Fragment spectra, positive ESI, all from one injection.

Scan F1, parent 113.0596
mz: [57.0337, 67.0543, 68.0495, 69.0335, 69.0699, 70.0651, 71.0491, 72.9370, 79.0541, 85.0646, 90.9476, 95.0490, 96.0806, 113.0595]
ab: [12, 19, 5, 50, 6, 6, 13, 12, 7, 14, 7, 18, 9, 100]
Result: Precursor loses H2O to 95.0490, CO to 85.0646, C2H2O to 71.0491, CH2O2 to 67.0543. Small ions: 95.0490 C6H7O+, 85.0646 C5H9O+, 79.0541 C6H7+, 71.0491 C4H7O+, 69.0699 C5H9+, 69.0335 C4H5O+, 67.0543 C5H7+, 57.0337 C3H5O+. No formula scored well. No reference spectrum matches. RT = 69 s

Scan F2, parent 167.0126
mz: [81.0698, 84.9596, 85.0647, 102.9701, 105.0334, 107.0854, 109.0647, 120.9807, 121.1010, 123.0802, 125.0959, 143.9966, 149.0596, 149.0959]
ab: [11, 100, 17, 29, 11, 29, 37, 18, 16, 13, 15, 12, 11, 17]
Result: Reads as inorganic or metal-containing ion. A better scan would help confirm this. Estimated probability 0.78. RT = 69 s

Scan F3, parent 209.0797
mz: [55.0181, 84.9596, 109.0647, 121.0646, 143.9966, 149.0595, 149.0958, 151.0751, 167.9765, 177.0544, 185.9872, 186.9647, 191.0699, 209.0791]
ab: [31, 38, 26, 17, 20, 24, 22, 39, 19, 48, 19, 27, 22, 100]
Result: Precursor loses H2O to 191.0699, CH4O to 177.0544, C2H4O2 to 149.0595. [M+H]+ of C11H12O4; best candidate, uncertain: Sinapaldehyde, COc1cc(C=CC=O)cc(OC)c1O. Estimated probability 0.55. RT = 68 s.
Chance of each structure for C11H12O4 [M+H]+: Sinapaldehyde, COc1cc(C=CC=O)cc(OC)c1O 0.55; none of these 0.45

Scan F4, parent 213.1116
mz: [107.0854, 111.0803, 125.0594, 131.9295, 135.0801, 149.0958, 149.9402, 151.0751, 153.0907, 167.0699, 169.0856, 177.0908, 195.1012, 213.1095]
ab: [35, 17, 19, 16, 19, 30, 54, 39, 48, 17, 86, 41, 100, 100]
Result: Precursor loses H2O to 195.1012, 2 H2O to 177.0908, C2H4O2 to 153.0907, CH2O2 + H2O to 149.0958. Small ions: 149.0958 C10H13O+, 135.0801 C9H11O+, 125.0594 C7H9O2+, 111.0803 C7H11O+, 107.0854 C8H11+. No formula scored well. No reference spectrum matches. RT = 67 s

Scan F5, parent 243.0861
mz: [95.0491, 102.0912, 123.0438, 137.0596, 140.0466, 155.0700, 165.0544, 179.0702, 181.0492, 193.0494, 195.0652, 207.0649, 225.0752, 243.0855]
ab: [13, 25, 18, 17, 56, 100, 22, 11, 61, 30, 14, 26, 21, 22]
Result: Precursor loses H2O to 225.0752, 2 H2O to 207.0649, CH2O2 + H2O to 179.0702. [M+H]+ of C11H14O6; best candidate, uncertain: 2,3-dihydroxy-1-(4-hydroxy-3,5-dimethoxyphenyl)propan-1-one, COc1cc(C(=O)C(O)CO)cc(OC)c1O. Estimated probability 0.55. RT = 68 s.
Chance of each structure for C11H14O6 [M+H]+: 2,3-dihydroxy-1-(4-hydroxy-3,5-dimethoxyphenyl)propan-1-one, COc1cc(C(=O)C(O)CO)cc(OC)c1O 0.55; methyl 2-hydroxy-2-(4-hydroxy-3,5-dimethoxyphenyl)acetate, COC(=O)C(O)c1cc(OC)c(O)c(OC)c1 0.03; none of these 0.42

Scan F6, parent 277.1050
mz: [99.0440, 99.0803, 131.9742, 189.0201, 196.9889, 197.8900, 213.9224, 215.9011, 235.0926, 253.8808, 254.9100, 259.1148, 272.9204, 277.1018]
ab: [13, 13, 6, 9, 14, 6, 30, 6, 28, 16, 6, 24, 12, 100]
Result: Small ions: 99.0803 C6H11O+, 99.0440 C5H7O2+. No formula scored well. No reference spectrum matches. RT = 71 s

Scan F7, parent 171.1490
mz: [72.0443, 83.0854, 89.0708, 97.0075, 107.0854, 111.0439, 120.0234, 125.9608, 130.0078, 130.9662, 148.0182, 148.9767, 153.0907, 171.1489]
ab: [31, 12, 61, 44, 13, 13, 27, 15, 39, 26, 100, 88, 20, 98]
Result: Best ion formula, uncertain: C9H19N2O+. A better scan would help confirm this. Some main peaks are unassigned, so the spectrum may be mixed. RT = 70 s

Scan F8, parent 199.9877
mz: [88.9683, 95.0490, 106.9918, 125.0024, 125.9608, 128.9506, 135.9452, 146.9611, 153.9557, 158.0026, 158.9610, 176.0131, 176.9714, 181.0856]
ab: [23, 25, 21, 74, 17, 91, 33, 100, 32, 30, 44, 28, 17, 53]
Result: Likely iron adduct ion: FeC5H8N2O3+. Estimated probability 0.95. RT = 67 s

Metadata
Source given for the study: built environment
Acquired on: Q Exactive
Study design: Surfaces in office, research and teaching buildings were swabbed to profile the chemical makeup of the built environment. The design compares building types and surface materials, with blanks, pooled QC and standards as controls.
Method: C18 positive ESI Q Exactive Plus
Setting: teaching building
Surface location: elevatorFloor
Material: cloth surface swab
Extract: 50% ethanol
Data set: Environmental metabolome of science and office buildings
Tags: built environment
